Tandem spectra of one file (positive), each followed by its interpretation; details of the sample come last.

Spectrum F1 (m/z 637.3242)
134.9498 <2>
271.1442 <6> (C16H19N2O2+)
343.1657 <39> (C19H23N2O4+)
344.1734 <100> (C19H24N2O4+•)
345.1765 <11>
437.9799 <3>
469.2572 <9>
512.2409 <3>
637.3223 <11> (C34H45N4O8+ (precursor))
Annotation?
Best ion formula, uncertain: C34H45N4O8+. Another ion of the same compound would help confirm this. Confidence 0.71. It comes off at 3.6 min.

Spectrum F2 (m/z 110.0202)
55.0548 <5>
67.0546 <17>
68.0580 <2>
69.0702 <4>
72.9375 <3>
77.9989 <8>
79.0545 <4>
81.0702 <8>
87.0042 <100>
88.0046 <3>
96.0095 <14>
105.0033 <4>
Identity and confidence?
Likely magnesium adduct ion: MgC2H4N3O+. A better scan would help confirm this. Confidence 0.90. It comes off at 3.6 min.

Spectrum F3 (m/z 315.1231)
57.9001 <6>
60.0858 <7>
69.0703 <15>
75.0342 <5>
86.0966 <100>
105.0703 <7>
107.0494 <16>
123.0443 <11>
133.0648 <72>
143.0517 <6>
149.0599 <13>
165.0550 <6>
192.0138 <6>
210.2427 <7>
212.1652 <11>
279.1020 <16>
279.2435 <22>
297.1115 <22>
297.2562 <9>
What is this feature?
Mass differences fit H2O to 297.1115, 2 H2O to 279.1020. Fragments with one fitting formula: 123.0443 C7H7O2+, 107.0494 C7H7O+, 105.0703 C8H9+, 86.0966 C5H12N+, 69.0703 C5H9+. Often a marker: 86.0966 (leucine or isoleucine immonium); isomers are possible. It comes off at 3.6 min.

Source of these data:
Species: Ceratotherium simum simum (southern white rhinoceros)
Instrument: Q Exactive
Study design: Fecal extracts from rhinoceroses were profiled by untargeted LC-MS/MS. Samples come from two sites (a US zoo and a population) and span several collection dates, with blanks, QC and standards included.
Latitude and longitude as deposited: 32.88 N, 117.23 W
Material: feces
Method: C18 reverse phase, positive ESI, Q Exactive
Sex: female
Extract: methanol-water (1:1)
Setting: zoo
Health: healthy
Project: SD Zoo - Rhino fecal samples 2019
Keywords: Rhino, fecal
Repository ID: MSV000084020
